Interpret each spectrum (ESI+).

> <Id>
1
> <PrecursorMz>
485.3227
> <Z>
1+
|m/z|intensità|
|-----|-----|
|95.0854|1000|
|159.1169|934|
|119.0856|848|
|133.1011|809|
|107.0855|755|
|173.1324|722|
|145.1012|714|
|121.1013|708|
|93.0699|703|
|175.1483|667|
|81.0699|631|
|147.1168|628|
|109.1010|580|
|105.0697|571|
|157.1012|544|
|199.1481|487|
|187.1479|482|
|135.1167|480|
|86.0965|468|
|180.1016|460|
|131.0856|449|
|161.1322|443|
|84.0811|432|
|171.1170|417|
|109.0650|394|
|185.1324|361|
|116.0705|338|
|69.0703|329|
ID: Small ions: 173.1324 C13H17+, 171.1170 C13H15+, 161.1322 C12H17+, 159.1169 C12H15+, 157.1012 C12H13+, 147.1168 C11H15+, 145.1012 C11H13+, 135.1167 C10H15+, 131.0856 C10H11+, 119.0856 C9H11+, 116.0705 C5H10NO2+, 109.1010 C8H13+, 107.0855 C8H11+, 105.0697 C8H9+, 95.0854 C7H11+, 93.0699 C7H9+, 86.0965 C5H12N+, 84.0811 C5H10N+, 81.0699 C6H9+, 69.0703 C5H9+. Ranked ion formulas (unconfirmed): C25H45N2O7+ 0.10. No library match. RT = 201 s

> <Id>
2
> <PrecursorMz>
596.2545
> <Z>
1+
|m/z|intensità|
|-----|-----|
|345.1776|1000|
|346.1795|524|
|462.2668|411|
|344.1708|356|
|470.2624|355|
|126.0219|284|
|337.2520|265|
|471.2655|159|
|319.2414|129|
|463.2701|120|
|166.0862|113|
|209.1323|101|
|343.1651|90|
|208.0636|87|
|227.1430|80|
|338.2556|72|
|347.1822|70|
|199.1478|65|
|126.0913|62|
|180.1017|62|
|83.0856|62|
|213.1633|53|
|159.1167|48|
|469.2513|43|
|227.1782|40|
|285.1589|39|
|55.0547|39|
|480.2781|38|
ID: Ion formula probably C26H46NO10S2+. RT = 195 s.
Peaks:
  83.0856: C6H11+
  126.0219: C2H8NO3S+
  126.0913: C7H12NO+
  159.1167: C12H15+
  166.0862: C9H12NO2+
  180.1017: C10H14NO2+
  199.1478: C15H19+
  208.0636: C7H14NO4S+
  209.1323: C16H17+
  213.1633: C16H21+
  227.1430: C16H19O+
  319.2414: C24H31+
  337.2520: C24H33O+
  462.2668: C22H40NO9+
Chance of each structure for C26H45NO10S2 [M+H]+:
  3-Sulfocholyltaurine, CC(CCC(=O)NCCS(=O)(=O)O)C1CCC2C3C(O)CC4CC(OS(=O)(=O)O)CCC4(C)C3CC(O)C12C 35%
  something else 65%

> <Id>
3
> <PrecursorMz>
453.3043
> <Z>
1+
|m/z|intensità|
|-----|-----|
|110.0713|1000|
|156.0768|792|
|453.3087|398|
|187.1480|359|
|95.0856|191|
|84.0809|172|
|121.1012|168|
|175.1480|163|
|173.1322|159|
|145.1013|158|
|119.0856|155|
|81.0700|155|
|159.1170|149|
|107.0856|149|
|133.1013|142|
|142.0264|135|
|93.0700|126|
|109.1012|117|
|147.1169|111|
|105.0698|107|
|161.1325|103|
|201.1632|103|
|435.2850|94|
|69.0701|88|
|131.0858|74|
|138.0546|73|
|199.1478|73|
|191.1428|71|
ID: Small ions: 173.1322 C13H17+, 161.1325 C12H17+, 159.1170 C12H15+, 147.1169 C11H15+, 145.1013 C11H13+, 131.0858 C10H11+, 119.0856 C9H11+, 109.1012 C8H13+, 107.0856 C8H11+, 105.0698 C8H9+, 95.0856 C7H11+, 93.0700 C7H9+, 84.0809 C5H10N+, 81.0700 C6H9+, 69.0701 C5H9+. Ranked ion formulas (unconfirmed): C23H41N4O5+ 0.08. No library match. RT = 197 s

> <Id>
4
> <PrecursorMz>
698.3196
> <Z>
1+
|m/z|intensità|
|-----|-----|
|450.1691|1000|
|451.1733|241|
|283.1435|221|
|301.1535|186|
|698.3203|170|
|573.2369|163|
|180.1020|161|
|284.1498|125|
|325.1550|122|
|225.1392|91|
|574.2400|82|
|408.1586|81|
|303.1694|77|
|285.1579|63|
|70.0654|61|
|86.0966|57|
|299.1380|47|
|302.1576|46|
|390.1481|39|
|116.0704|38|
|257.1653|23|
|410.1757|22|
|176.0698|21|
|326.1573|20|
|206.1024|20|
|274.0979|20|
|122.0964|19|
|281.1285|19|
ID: Likely formula C35H47N5O8S ([M+H]+, ion C35H48N5O8S+). Class: Tetrapyrroles and derivatives. RT = 191 s.
Peaks:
  70.0654: C4H8N+
  86.0966: C5H12N+
  180.1020: C10H14NO2+
  303.1694: C17H23N2O3+
  408.1586: C19H26N3O5S+
  573.2369: C28H37N4O7S+
  698.3203: C35H48N5O8S+ precursor

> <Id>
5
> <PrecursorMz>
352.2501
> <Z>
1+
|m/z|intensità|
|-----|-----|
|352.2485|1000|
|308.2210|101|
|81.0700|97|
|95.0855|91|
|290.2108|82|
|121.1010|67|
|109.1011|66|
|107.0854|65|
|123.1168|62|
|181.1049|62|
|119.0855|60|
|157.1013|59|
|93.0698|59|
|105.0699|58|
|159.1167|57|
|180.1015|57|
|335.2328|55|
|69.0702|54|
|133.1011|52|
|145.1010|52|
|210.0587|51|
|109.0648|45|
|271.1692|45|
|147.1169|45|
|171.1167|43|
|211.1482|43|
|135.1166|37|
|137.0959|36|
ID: Ion formula probably C20H34NO4+. RT = 201 s.
Peaks:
  69.0702: C5H9+
  81.0700: C6H9+
  93.0698: C7H9+
  95.0855: C7H11+
  105.0699: C8H9+
  107.0854: C8H11+
  109.0648: C7H9O+
  109.1011: C8H13+
  119.0855: C9H11+
  123.1168: C9H15+
  135.1166: C10H15+
  137.0959: C9H13O+
  145.1010: C11H13+
  147.1169: C11H15+
  157.1013: C12H13+
  159.1167: C12H15+
  171.1167: C13H15+
  180.1015: C10H14NO2+
  271.1692: C18H23O2+ (C2H11NO2 lost)
  290.2108: C18H28NO2+ (C2H6O2 lost)
  308.2210: C18H30NO3+ (C2H4O lost)
  352.2485: C20H34NO4+ precursor

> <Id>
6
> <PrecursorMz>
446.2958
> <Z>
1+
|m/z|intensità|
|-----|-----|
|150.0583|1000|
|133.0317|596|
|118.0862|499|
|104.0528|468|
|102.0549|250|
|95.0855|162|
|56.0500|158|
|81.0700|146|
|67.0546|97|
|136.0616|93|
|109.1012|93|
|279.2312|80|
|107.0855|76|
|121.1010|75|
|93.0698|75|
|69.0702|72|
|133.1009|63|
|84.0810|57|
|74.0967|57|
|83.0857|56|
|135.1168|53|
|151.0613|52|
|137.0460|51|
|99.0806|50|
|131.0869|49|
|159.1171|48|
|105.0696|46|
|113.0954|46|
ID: Likely formula C23H43NO5S ([M+H]+, ion C23H44NO5S+). Class: Carboxylic acids and derivatives. A better scan would help confirm this. RT = 201 s.
Peaks:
  56.0500: C3H6N+
  67.0546: C5H7+
  69.0702: C5H9+
  74.0967: C4H12N+
  81.0700: C6H9+
  83.0857: C6H11+
  84.0810: C5H10N+
  93.0698: C7H9+
  95.0855: C7H11+
  99.0806: C6H11O+
  102.0549: C4H8NO2+
  104.0528: C4H10NS+
  105.0696: C8H9+
  107.0855: C8H11+
  109.1012: C8H13+
  113.0954: C7H13O+
  118.0862: C5H12NO2+
  133.0317: C5H9O2S+
  135.1168: C10H15+
  136.0616: C4H10NO4+
  150.0583: C5H12NO2S+
  159.1171: C12H15+
  279.2312: C18H31O2+

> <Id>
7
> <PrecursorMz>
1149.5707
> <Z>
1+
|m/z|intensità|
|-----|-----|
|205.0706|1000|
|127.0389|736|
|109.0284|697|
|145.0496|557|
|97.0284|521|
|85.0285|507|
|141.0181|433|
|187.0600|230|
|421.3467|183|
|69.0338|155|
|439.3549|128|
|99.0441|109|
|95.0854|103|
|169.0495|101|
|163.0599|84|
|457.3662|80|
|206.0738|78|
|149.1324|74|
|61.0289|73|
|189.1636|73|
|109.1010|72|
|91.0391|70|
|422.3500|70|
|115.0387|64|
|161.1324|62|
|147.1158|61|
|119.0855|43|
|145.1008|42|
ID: [M+H]+ of C55H88O25; a weak lead is CC(=O)OC1CC(C)(C)CC2C3=CCC4C5(C)CCC(OC6OC(C(=O)O)C(O)C(OC7OCC(O)C(O)C7OC7OC(CO)C(O)C(O)C7O)C6OC6OC(CO)C(O)C(O)C6O)C(C)(C)C5CCC4(C)C3(C)CC(O)C12CO or something close to it. RT = 191 s.
Peaks:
  61.0289: C2H5O2+
  69.0338: C4H5O+
  85.0285: C4H5O2+
  91.0391: C3H7O3+
  95.0854: C7H11+
  97.0284: C5H5O2+
  99.0441: C5H7O2+
  109.0284: C6H5O2+
  109.1010: C8H13+
  115.0387: C5H7O3+
  119.0855: C9H11+
  127.0389: C6H7O3+
  141.0181: C6H5O4+
  145.0496: C6H9O4+
  145.1008: C11H13+
  147.1158: C11H15+
  149.1324: C11H17+
  161.1324: C12H17+
  163.0599: C6H11O5+
  169.0495: C8H9O4+
  187.0600: C8H11O5+
  189.1636: C14H21+
  205.0706: C8H13O6+
  421.3467: C30H45O+
  439.3549: C30H47O2+
  457.3662: C30H49O3+

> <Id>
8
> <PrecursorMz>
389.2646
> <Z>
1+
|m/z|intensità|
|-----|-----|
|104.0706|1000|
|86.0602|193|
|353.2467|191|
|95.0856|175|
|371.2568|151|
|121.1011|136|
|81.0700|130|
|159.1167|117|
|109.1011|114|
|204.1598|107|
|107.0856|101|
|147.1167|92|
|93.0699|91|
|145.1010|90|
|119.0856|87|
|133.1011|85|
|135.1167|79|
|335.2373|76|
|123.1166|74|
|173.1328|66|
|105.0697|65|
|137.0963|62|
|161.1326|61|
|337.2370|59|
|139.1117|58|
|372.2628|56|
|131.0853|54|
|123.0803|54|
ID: The ion is C24H37O4+. Some main peaks are unassigned, so the spectrum may be mixed. RT = 199 s

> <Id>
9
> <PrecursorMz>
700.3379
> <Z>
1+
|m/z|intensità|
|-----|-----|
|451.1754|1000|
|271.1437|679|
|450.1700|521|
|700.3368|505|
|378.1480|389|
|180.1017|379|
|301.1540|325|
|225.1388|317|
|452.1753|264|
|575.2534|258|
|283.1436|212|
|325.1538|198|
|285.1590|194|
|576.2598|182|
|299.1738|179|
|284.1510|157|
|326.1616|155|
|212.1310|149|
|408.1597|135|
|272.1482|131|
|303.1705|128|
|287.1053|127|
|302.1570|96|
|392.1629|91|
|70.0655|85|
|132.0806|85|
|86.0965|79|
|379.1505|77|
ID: Small ions: 132.0806 C9H10N+, 86.0965 C5H12N+, 70.0655 C4H8N+. Formula: undetermined. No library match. RT = 190 s

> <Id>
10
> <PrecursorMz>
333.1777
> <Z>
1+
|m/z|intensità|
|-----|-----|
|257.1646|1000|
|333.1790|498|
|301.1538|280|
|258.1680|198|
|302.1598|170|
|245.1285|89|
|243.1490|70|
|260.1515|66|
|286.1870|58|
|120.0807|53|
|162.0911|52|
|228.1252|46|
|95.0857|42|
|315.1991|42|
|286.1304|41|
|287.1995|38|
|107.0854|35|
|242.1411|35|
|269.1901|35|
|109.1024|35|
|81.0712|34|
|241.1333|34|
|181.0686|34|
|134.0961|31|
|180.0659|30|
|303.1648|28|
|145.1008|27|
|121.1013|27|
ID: Ion formula probably C18H25N2O4+. A better scan would help confirm this. RT = 200 s.
Peaks:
  95.0857: C7H11+
  120.0807: C8H10N+
  162.0911: C10H12NO+
  243.1490: C15H19N2O+ (C3H6O3 lost)
  245.1285: C14H17N2O2+ (C4H8O2 lost)
  257.1646: C16H21N2O+ (C2H4O3 lost)
  301.1538: C17H21N2O3+ (CH4O lost)
  333.1790: C18H25N2O4+ precursor

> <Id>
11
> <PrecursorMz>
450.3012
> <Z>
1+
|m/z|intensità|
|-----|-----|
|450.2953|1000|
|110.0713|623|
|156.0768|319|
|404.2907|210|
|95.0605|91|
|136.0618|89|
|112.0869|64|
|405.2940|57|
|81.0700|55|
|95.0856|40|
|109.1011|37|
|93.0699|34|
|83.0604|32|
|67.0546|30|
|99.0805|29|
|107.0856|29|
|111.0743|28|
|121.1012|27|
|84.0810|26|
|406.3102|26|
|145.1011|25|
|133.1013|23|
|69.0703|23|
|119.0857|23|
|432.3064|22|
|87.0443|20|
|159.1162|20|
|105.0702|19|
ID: Small ions: 109.1011 C8H13+, 95.0856 C7H11+, 95.0605 C5H7N2+, 93.0699 C7H9+, 83.0604 C4H7N2+, 81.0700 C6H9+. Formula: undetermined. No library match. RT = 197 s

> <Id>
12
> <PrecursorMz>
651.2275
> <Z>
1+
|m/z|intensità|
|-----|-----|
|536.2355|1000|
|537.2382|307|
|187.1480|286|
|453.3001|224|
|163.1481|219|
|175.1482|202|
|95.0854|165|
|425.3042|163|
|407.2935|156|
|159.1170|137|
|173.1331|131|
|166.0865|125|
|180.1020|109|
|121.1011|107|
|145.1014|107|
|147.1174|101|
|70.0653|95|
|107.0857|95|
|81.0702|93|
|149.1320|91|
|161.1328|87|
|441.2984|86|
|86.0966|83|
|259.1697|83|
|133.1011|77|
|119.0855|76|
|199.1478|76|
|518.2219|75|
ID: Small ions: 173.1331 C13H17+, 163.1481 C12H19+, 161.1328 C12H17+, 159.1170 C12H15+, 149.1320 C11H17+, 147.1174 C11H15+, 145.1014 C11H13+, 119.0855 C9H11+, 107.0857 C8H11+, 95.0854 C7H11+, 86.0966 C5H12N+, 81.0702 C6H9+, 70.0653 C4H8N+. Formula: undetermined. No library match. RT = 199 s

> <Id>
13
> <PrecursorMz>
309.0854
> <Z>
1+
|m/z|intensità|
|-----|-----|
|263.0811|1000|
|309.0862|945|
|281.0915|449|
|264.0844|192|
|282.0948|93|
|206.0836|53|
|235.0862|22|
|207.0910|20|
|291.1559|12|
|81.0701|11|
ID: [M+H]+ of C17H12N2O4, probably Flazin, O=C(O)c1cc2c([nH]c3ccccc32)c(-c2ccc(CO)o2)n1. RT = 194 s.
Peaks:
  263.0811: C16H11N2O2+ (CH2O2 lost)
  281.0915: C16H13N2O3+ (CO lost)
  309.0862: C17H13N2O4+ precursor
Chance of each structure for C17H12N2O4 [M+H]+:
  Flazin, O=C(O)c1cc2c([nH]c3ccccc32)c(-c2ccc(CO)o2)n1 75%
  something else 25%

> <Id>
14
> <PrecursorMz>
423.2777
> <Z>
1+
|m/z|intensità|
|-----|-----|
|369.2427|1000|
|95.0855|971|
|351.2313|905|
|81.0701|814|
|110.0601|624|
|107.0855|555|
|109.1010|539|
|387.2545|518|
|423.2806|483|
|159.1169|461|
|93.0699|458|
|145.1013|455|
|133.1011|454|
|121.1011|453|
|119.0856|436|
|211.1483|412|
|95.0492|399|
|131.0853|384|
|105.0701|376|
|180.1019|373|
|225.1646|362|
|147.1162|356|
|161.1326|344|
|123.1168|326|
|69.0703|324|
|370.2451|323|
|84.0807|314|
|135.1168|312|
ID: Small ions: 161.1326 C12H17+, 159.1169 C12H15+, 145.1013 C11H13+, 135.1168 C10H15+, 131.0853 C10H11+, 123.1168 C9H15+, 119.0856 C9H11+, 109.1010 C8H13+, 107.0855 C8H11+, 105.0701 C8H9+, 95.0855 C7H11+, 93.0699 C7H9+, 84.0807 C5H10N+, 81.0701 C6H9+, 69.0703 C5H9+. Formula: undetermined. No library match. RT = 199 s

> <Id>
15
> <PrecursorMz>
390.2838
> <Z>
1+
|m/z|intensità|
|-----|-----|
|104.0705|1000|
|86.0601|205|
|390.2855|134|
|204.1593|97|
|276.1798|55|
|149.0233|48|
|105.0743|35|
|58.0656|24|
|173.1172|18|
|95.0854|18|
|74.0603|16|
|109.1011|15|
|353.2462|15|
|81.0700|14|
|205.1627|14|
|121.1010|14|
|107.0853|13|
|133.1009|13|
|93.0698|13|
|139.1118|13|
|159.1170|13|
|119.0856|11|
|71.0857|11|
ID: Ion formula probably C20H40NO6+. This spectrum alone may not be enough to confirm it. RT = 195 s.
Peaks:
  149.0233: C8H5O3+
  204.1593: C10H22NO3+
  276.1798: C13H26NO5+
  390.2855: C20H40NO6+ precursor

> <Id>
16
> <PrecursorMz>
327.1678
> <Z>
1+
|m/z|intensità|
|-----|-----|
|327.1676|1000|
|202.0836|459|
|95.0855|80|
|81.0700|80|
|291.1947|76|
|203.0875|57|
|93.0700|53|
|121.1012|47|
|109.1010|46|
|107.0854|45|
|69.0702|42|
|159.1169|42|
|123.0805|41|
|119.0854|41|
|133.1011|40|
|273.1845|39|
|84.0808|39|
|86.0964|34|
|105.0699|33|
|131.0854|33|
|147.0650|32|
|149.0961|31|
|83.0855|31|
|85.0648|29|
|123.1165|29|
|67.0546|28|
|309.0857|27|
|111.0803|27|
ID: Small ions: 159.1169 C12H15+, 131.0854 C10H11+, 123.1165 C9H15+, 119.0854 C9H11+, 109.1010 C8H13+, 107.0854 C8H11+, 105.0699 C8H9+, 95.0855 C7H11+, 93.0700 C7H9+, 86.0964 C5H12N+, 84.0808 C5H10N+, 83.0855 C6H11+, 81.0700 C6H9+, 69.0702 C5H9+, 67.0546 C5H7+. Formula: undetermined. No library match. RT = 201 s

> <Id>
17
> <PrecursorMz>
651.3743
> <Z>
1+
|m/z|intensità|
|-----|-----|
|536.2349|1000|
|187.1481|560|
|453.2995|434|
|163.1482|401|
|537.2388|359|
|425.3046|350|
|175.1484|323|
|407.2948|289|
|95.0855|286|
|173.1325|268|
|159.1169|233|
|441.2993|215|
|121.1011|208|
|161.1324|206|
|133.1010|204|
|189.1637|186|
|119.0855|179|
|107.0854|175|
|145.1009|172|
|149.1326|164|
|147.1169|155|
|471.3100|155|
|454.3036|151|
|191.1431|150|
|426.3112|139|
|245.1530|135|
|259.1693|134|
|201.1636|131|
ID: Likely formula C35H54O11 ([M+H]+, ion C35H55O11+). RT = 198 s.
Peaks:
  95.0855: C7H11+
  107.0854: C8H11+
  119.0855: C9H11+
  145.1009: C11H13+
  147.1169: C11H15+
  149.1326: C11H17+
  159.1169: C12H15+
  161.1324: C12H17+
  163.1482: C12H19+
  173.1325: C13H17+
  175.1484: C13H19+
  187.1481: C14H19+
  189.1637: C14H21+
  191.1431: C13H19O+
  201.1636: C15H21+
  245.1530: C16H21O2+
  259.1693: C17H23O2+
  407.2948: C28H39O2+
  425.3046: C28H41O3+
  426.3112: C28H42O3+•
  441.2993: C28H41O4+
  453.2995: C29H41O4+
  471.3100: C29H43O5+

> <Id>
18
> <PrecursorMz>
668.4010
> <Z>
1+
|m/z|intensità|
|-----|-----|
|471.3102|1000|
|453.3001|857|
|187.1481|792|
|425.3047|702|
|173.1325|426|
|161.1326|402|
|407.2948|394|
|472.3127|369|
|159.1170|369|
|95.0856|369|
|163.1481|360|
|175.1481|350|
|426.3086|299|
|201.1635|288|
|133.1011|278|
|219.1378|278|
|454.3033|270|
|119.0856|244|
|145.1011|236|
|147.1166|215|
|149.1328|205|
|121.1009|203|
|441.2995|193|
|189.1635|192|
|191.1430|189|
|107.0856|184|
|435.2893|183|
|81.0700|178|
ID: Ion formula probably C35H58NO11+. RT = 198 s.
Peaks:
  81.0700: C6H9+
  95.0856: C7H11+
  107.0856: C8H11+
  119.0856: C9H11+
  145.1011: C11H13+
  147.1166: C11H15+
  149.1328: C11H17+
  159.1170: C12H15+
  161.1326: C12H17+
  163.1481: C12H19+
  173.1325: C13H17+
  175.1481: C13H19+
  187.1481: C14H19+
  189.1635: C14H21+
  191.1430: C13H19O+
  201.1635: C15H21+
  219.1378: C14H19O2+
  425.3047: C28H41O3+
  441.2995: C28H41O4+
  471.3102: C29H43O5+

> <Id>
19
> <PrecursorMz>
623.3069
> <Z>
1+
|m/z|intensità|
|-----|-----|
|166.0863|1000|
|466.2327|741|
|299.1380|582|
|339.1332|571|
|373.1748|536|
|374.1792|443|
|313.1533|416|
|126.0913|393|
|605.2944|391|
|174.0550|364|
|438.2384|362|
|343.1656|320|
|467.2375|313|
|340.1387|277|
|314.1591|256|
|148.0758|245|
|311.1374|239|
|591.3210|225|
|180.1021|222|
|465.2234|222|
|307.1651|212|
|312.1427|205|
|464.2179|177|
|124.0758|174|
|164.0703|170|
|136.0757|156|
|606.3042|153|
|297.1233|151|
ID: Likely formula C33H42N4O8 ([M+H]+, ion C33H43N4O8+). Class: Tetrapyrroles and derivatives. A better scan would help confirm this. RT = 193 s.
Peaks:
  124.0758: C7H10NO+
  126.0913: C7H12NO+
  136.0757: C8H10NO+
  148.0758: C9H10NO+
  164.0703: C9H10NO2+
  166.0863: C9H12NO2+
  174.0550: C10H8NO2+
  180.1021: C10H14NO2+
  297.1233: C17H17N2O3+
  299.1380: C17H19N2O3+
  307.1651: C16H23N2O4+
  313.1533: C18H21N2O3+
  314.1591: C15H24NO6+
  339.1332: C19H19N2O4+
  343.1656: C19H23N2O4+
  373.1748: C20H25N2O5+
  374.1792: C17H28NO8+
  438.2384: C25H32N3O4+
  464.2179: C26H30N3O5+
  465.2234: C23H33N2O8+
  466.2327: C26H32N3O5+
  605.2944: C33H41N4O7+ (H2O lost)
  606.3042: C33H42N4O7+•

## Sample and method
Source: Mus musculus
MS platform: Q Exactive
Study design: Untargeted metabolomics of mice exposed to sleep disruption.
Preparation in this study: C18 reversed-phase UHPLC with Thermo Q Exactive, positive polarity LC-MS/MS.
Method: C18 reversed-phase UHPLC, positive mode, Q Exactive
Strain: C57BL/6N
Treatment: sleep disruption (group not specified)
Dataset: ONR MouseStudy
